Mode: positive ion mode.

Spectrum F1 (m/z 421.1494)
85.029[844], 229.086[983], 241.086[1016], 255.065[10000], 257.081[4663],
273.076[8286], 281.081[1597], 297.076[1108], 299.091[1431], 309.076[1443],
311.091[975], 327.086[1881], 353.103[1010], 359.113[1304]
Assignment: Tentatively Chromomycinone, COC(C(=O)C(O)C(C)O)C1Cc2cc3cc(O)c(C)c(O)c3c(O)c2C(=O)C1O or a related isomer (C21H24O9, [M+H]+). tR 10.5 min.
Peak formulas, by exact mass: 85.029: C4H5O2+ | 229.086: C14H13O3+ | 241.086: C15H13O3+ | 255.065: C15H11O4+ | 257.081: C15H13O4+ | 273.076: C15H13O5+ | 299.091: C17H15O5+ | 309.076: C18H13O5+ | 311.091: C18H15O5+ | 327.086: C18H15O6+ | 353.103: C20H17O6+ | 359.113: C19H19O7+
Possible structures for C21H24O9 [M+H]+ (probability): Chromomycinone, COC(C(=O)C(O)C(C)O)C1Cc2cc3cc(O)c(C)c(O)c3c(O)c2C(=O)C1O, p=0.32 | Mensacarcin, COc1cccc2c1C(OC)C13OC1(C2=O)C(O)C(C)C(O)(C(=O)C1OC1C)C3O, p=0.03 | none of these, p=0.65

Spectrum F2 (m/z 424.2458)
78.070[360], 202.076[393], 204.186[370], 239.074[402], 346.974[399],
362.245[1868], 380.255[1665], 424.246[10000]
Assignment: Tentative composition C24H35NNaO4+. tR 10.5 min.
Peak formulas, by exact mass: 362.245: C23H33NNaO+ | 380.255: C23H35NNaO2+ | 424.246: C24H35NNaO4+ (precursor)

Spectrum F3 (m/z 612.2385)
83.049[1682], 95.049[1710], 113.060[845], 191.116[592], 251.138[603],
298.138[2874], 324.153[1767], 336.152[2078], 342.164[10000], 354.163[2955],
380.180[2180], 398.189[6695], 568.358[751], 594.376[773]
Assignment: Fragments with one fitting formula: 113.060 C6H9O2+, 95.049 C6H7O+, 83.049 C5H7O+. tR 9.6 min.

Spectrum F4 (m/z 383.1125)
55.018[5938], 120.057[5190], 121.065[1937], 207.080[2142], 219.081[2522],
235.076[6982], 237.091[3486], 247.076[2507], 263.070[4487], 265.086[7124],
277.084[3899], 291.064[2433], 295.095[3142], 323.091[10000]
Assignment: C21H19O7+; most likely C21H18O7 as [M+H]+. No structure assigned. tR 9.6 min.
Peak formulas, by exact mass: 55.018: C3H3O+ | 120.057: C8H8O+• | 121.065: C8H9O+ | 207.080: C15H11O+ | 219.081: C16H11O+ | 235.076: C16H11O2+ | 237.091: C16H13O2+ | 247.076: C17H11O2+ | 263.070: C17H11O3+ | 265.086: C17H13O3+ | 291.064: C18H11O4+ | 295.095: C18H15O4+ | 323.091: C19H15O5+

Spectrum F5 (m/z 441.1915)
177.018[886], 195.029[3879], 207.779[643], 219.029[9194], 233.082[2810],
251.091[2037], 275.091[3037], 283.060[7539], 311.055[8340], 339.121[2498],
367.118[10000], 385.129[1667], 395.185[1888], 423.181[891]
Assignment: [M+H]+ of C25H28O7; best candidate, uncertain: Kushenol L, CC(C)=CCc1c(O)c(CC=C(C)C)c2c(c1O)C(=O)C(O)C(c1ccc(O)cc1O)O2. tR 10.4 min.
Peak formulas, by exact mass: 177.018: C9H5O4+ | 195.029: C9H7O5+ | 219.029: C11H7O5+ | 233.082: C13H13O4+ | 251.091: C13H15O5+ | 275.091: C15H15O5+ | 283.060: C16H11O5+ | 311.055: C17H11O6+ | 367.118: C21H19O6+ | 385.129: C21H21O7+ | 395.185: C24H27O5+ | 423.181: C25H27O6+
Possible structures for C25H28O7 [M+H]+ (probability): Kushenol L, CC(C)=CCc1c(O)c(CC=C(C)C)c2c(c1O)C(=O)C(O)C(c1ccc(O)cc1O)O2, p=0.70 | none of these, p=0.30

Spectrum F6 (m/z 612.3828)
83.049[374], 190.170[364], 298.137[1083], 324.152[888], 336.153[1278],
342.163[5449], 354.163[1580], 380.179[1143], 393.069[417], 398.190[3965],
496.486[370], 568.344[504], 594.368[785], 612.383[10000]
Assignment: Fragments with one fitting formula: 83.049 C5H7O+. tR 9.7 min.

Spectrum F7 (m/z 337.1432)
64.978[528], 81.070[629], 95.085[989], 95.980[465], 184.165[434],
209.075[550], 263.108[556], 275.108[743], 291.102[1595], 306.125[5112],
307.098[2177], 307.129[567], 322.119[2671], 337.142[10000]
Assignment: Tentative composition C21H21O4+. tR 10.9 min.
Peak formulas, by exact mass: 81.070: C6H9+ | 95.085: C7H11+ | 291.102: C19H15O3+ | 306.125: C20H18O3+• | 322.119: C20H18O4+• | 337.142: C21H21O4+ (precursor)

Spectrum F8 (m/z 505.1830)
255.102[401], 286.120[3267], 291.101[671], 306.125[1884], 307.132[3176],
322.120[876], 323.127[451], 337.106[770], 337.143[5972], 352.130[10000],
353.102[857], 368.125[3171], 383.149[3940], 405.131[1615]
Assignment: Tentative composition C27H30NaO8+. tR 10.9 min.
Peak formulas, by exact mass: 255.102: C16H15O3+ | 286.120: C17H18O4+• | 291.101: C19H15O3+ | 306.125: C20H18O3+• | 307.132: C20H19O3+ | 323.127: C20H19O4+ | 337.106: C20H17O5+ | 337.143: C21H21O4+ | 352.130: C21H20O5+• | 353.102: C20H17O6+ | 368.125: C21H20O6+• | 383.149: C22H23O6+ | 405.131: C22H22NaO6+
Possible structures for C27H30O8 [M+Na]+ (probability): CC=C(C)C(=O)OC1c2cc(OC)c(OC)cc2-c2c(ccc(OC)c2OC)CC2C(=O)OCC21, p=0.39 | none of these, p=0.61

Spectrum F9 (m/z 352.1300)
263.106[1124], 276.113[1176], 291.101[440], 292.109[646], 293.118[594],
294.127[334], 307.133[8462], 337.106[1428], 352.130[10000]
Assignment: Candidate ion formulas, none certain: C14H23N3NaO4S+ (90% of fragment height). tR 10.9 min.

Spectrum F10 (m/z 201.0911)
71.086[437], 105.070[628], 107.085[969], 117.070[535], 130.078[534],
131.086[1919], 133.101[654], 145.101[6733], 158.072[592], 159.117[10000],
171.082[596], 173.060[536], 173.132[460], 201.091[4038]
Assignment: The ion is C13H13O2+. tR 11.2 min.

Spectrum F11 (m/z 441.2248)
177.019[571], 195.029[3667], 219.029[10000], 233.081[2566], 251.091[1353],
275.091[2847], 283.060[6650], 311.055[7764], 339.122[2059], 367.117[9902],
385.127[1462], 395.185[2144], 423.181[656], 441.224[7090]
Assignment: Tentative composition C24H34NaO6+. This scan alone may not settle the call. tR 10.4 min.

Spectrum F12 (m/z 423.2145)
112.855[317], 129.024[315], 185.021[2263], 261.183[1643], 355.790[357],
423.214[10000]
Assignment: C24H32NaO5+; most likely C24H32O5 as [M+Na]+. No structure assigned. Class: Prenol lipids. tR 10.2 min.
Peak formulas, by exact mass: 185.021: C9H6NaO3+ | 261.183: C15H26NaO2+ | 423.214: C24H32NaO5+ (precursor)
Possible structures for C24H32O5 [M+Na]+ (probability): 10'R-karatavicinol, CC(=CCOc1ccc2ccc(=O)oc2c1)CCC=C(C)CCC(O)C(C)(C)O, p=0.35 | none of these, p=0.65

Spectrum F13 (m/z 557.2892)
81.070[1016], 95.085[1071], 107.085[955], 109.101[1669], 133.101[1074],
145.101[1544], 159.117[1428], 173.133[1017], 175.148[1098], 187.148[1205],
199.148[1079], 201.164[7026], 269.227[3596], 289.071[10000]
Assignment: Candidate ion formulas, none certain: C35H41O6+ (100% of fragment height). Under C35H41O6+: assigned ions: 289.071 C15H13O6+, 269.227 C20H29+, 201.164 C15H21+, 199.148 C15H19+, 187.148 C14H19+, 175.148 C13H19+, 173.133 C13H17+, 159.117 C12H15+, 145.101 C11H13+, 133.101 C10H13+, 109.101 C8H13+, 107.085 C8H11+, 95.085 C7H11+, 81.070 C6H9+. tR 10.1 min.

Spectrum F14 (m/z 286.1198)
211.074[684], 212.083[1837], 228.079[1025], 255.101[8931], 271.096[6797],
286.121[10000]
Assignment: Candidate ion formulas, none certain: C13H21NO4P+ (91% of fragment height). tR 10.9 min.

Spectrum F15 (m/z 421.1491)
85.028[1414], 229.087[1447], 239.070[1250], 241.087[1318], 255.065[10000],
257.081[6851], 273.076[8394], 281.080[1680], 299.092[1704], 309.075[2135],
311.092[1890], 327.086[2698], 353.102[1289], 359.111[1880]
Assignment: Tentatively Chromomycinone, COC(C(=O)C(O)C(C)O)C1Cc2cc3cc(O)c(C)c(O)c3c(O)c2C(=O)C1O or a related isomer (C21H24O9, [M+H]+). tR 9.6 min.
Peak formulas, by exact mass: 85.028: C4H5O2+ | 239.070: C15H11O3+ | 255.065: C15H11O4+ | 257.081: C15H13O4+ | 273.076: C15H13O5+ | 299.092: C17H15O5+ | 309.075: C18H13O5+ | 311.092: C18H15O5+ | 327.086: C18H15O6+ | 353.102: C20H17O6+
Possible structures for C21H24O9 [M+H]+ (probability): Chromomycinone, COC(C(=O)C(O)C(C)O)C1Cc2cc3cc(O)c(C)c(O)c3c(O)c2C(=O)C1O, p=0.32 | Mensacarcin, COc1cccc2c1C(OC)C13OC1(C2=O)C(O)C(C)C(O)(C(=O)C1OC1C)C3O, p=0.03 | none of these, p=0.65

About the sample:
MS platform: Q Exactive
Preparation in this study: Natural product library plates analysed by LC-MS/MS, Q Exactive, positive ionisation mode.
This injection: material: natural product library plate; method: Q Exactive, positive mode
Project: NIH NPAC ACONN Natural Products - Q-Exactive - Positive
Keywords: Natural Products
